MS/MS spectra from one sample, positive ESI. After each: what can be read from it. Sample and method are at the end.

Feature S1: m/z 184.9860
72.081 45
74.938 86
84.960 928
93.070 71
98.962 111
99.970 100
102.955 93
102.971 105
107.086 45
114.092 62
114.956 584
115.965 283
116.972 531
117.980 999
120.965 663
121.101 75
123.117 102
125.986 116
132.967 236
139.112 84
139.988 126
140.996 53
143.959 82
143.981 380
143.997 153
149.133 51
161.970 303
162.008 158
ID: Reads as inorganic or metal-containing ion. Eluted at 10.4 min.

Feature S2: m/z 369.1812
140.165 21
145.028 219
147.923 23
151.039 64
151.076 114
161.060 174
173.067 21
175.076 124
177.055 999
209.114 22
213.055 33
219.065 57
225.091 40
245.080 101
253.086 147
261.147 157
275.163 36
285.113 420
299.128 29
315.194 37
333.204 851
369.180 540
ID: Ion formula probably C18H31ClNaO4+. This scan alone may not settle the call. Eluted at 10.4 min.

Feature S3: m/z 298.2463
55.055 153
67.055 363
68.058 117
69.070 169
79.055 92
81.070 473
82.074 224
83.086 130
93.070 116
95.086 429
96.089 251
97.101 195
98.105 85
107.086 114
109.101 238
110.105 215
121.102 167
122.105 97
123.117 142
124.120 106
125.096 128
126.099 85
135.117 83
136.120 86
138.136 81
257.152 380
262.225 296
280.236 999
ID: Composition C18H33O3+; not identified further. What was isolated is the M+1 isotope of that ion. Eluted at 10.5 min.

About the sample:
Mass spectrometer: Q Exactive
Sample metadata: method: reverse phase C18, positive ESI, Q Exactive; extract: methanol-water 1:1; material: Pickles
Data set: Burger ingredients common human diet
Tags: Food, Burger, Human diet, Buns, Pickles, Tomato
